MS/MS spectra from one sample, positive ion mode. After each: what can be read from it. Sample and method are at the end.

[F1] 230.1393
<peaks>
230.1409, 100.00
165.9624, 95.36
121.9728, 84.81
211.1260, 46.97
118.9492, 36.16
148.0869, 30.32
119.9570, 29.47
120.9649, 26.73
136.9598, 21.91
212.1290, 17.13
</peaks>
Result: The ion is C12H16N5+. A better scan would help confirm this. Much of the strong signal is not assigned to this ion. Elutes at 765 s.

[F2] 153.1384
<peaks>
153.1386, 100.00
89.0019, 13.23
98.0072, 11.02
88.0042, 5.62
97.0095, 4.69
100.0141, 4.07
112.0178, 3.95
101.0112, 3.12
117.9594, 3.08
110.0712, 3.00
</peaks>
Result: The ion is C9H17N2+. A better scan would help confirm this. Elutes at 765 s.

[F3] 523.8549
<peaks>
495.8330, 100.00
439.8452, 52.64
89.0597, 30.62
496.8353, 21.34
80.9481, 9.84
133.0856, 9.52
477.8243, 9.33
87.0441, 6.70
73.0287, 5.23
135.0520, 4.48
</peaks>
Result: Reads as inorganic or metal-containing ion. Estimated probability 0.80. Elutes at 766 s.

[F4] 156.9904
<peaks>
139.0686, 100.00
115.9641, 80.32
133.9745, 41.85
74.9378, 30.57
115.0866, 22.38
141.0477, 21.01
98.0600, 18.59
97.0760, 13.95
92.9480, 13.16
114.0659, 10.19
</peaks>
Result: Reads as inorganic or metal-containing ion. A better scan would help confirm this. Estimated probability 0.78. Elutes at 766 s.

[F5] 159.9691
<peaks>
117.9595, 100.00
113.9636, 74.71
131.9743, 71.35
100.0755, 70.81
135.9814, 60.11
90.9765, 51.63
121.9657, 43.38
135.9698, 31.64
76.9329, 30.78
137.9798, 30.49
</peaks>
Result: Reads as inorganic or metal-containing ion. Estimated probability 0.80. Elutes at 766 s.

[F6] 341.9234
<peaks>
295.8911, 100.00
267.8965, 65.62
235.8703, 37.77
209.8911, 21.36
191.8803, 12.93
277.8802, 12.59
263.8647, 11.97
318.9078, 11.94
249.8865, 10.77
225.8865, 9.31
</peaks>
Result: Reads as inorganic or metal-containing ion. Estimated probability 0.80. Elutes at 766 s.

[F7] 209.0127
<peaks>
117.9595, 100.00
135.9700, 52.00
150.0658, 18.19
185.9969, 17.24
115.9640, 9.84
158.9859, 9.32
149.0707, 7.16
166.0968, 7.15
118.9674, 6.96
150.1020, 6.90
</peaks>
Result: Reads as inorganic or metal-containing ion. A better scan would help confirm this. Estimated probability 0.78. Elutes at 767 s.

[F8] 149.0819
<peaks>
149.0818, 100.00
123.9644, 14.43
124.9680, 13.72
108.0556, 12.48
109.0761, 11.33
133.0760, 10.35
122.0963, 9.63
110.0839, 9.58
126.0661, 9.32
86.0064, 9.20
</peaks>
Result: The ion is C7H9N4+. Elutes at 767 s.

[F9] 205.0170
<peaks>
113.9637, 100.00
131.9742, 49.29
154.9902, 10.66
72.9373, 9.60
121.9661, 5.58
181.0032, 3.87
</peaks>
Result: Reads as inorganic or metal-containing ion. Estimated probability 0.80. Elutes at 767 s.

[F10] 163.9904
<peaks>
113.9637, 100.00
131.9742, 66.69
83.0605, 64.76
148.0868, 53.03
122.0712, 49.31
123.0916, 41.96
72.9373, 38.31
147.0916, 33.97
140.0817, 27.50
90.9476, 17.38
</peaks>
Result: Reads as inorganic or metal-containing ion. A better scan would help confirm this. Estimated probability 0.78. Elutes at 767 s.

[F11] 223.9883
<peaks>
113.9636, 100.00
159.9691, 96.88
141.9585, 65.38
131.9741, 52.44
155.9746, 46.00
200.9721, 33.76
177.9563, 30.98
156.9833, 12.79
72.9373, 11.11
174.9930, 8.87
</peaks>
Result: Reads as inorganic or metal-containing ion. Estimated probability 0.80. Elutes at 768 s.

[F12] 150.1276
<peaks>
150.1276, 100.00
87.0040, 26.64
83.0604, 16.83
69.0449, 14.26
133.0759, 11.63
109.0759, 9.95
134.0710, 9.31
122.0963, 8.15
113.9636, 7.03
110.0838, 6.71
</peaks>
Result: The ion is C10H16N+. A better scan would help confirm this. Elutes at 768 s.

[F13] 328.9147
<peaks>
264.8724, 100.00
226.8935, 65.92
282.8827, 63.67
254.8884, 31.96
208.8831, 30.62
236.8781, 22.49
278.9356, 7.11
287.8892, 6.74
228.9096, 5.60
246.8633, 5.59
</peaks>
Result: Reads as inorganic or metal-containing ion. Estimated probability 0.80. Elutes at 768 s.

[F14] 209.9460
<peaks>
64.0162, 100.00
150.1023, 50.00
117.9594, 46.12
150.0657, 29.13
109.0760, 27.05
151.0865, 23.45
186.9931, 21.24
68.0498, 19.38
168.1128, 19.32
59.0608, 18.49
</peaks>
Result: Reads as inorganic or metal-containing ion. A better scan would help confirm this. Estimated probability 0.78. Elutes at 768 s.

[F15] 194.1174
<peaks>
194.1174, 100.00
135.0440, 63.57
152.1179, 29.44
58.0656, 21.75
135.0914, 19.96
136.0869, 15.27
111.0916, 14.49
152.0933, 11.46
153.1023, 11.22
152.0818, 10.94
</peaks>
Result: The ion is C11H16NO2+. A better scan would help confirm this. Elutes at 769 s.

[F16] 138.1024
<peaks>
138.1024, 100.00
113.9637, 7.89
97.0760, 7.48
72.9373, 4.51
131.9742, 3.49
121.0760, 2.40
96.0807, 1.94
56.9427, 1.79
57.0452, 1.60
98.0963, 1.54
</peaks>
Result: The ion is C7H12N3+. Elutes at 769 s.

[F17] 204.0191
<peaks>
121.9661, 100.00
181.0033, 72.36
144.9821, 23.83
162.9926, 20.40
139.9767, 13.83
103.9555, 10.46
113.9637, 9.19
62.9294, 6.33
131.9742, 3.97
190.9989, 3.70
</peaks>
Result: Reads as metal adduct ion. Estimated probability 0.71. Elutes at 769 s.

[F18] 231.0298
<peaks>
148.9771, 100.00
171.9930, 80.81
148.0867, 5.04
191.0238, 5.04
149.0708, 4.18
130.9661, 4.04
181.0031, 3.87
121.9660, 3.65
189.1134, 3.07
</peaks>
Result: Likely iron adduct ion: FeC6H13N3O3+. Estimated probability 0.72. Elutes at 770 s.

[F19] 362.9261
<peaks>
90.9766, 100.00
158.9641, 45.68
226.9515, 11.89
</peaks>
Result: Likely salt cluster ion: C5H5O10Na6+. Estimated probability 0.94. Elutes at 770 s.

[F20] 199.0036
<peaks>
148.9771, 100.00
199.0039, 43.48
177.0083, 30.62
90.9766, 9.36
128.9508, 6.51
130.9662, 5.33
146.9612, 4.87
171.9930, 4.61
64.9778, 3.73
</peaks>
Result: Reads as inorganic or metal-containing ion. Estimated probability 0.80. Elutes at 770 s.

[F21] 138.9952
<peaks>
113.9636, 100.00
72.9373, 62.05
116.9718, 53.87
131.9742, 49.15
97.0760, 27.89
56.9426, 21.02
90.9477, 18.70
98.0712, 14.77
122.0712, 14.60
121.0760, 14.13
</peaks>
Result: Reads as inorganic or metal-containing ion. Estimated probability 0.80. Elutes at 770 s.

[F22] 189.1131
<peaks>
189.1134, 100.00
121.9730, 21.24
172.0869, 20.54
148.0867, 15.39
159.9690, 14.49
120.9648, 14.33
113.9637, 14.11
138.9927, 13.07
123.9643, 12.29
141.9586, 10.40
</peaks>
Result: The ion is C10H13N4+. A better scan would help confirm this. Elutes at 770 s.

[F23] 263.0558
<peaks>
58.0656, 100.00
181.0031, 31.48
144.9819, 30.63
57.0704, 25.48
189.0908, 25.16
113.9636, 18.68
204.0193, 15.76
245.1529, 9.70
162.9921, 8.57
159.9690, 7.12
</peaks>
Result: Formula: undetermined. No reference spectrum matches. Elutes at 771 s.

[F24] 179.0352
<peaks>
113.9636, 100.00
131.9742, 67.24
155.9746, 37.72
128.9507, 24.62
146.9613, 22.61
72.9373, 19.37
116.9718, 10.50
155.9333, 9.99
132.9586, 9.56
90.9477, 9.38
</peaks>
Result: Reads as inorganic or metal-containing ion. Estimated probability 0.80. Elutes at 771 s.

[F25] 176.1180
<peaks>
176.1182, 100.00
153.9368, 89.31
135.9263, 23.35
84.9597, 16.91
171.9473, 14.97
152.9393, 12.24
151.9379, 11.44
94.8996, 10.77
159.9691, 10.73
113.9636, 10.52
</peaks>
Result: Best ion formula, uncertain: C10H14N3+. A better scan would help confirm this. Elutes at 771 s.

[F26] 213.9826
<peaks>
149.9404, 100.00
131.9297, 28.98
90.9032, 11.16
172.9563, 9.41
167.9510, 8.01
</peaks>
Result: Reads as inorganic or metal-containing ion. Estimated probability 0.80. Elutes at 772 s.

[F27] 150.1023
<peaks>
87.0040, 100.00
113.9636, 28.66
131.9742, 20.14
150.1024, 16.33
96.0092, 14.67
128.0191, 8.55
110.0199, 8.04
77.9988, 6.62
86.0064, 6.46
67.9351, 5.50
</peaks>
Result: The ion is C8H12N3+. A better scan would help confirm this. Much of the strong signal is not assigned to this ion. Elutes at 772 s.

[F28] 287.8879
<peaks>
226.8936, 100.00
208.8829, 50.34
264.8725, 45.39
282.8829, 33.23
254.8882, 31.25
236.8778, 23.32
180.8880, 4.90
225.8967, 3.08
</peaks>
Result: Reads as inorganic or metal-containing ion. Estimated probability 0.80. Elutes at 772 s.

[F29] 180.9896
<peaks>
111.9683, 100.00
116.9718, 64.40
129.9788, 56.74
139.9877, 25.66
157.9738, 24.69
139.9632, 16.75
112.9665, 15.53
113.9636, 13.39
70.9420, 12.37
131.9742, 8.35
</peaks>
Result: Reads as inorganic or metal-containing ion. Estimated probability 0.80. Elutes at 772 s.

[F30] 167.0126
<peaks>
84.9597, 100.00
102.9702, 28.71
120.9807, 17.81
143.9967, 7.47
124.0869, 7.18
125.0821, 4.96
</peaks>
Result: Reads as inorganic or metal-containing ion. Estimated probability 0.80. Elutes at 773 s.

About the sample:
Species: Homo sapiens
Acquired on: Q Exactive
Preparation in this study: 80% ethanol extraction of NIST SRM 1950; UHPLC on Phenomenex Kinetex (1.3, 1.7, 2.6 um) and Luna (1.6 um Polar, PS) C18 columns; Thermo Q Exactive, positive mode, DDA MS2.
This injection: material: serum (NIST SRM 1950); extract: 80% ethanol; dose: dilution factor 25; method: Kinetex 1.7 um C18
Project: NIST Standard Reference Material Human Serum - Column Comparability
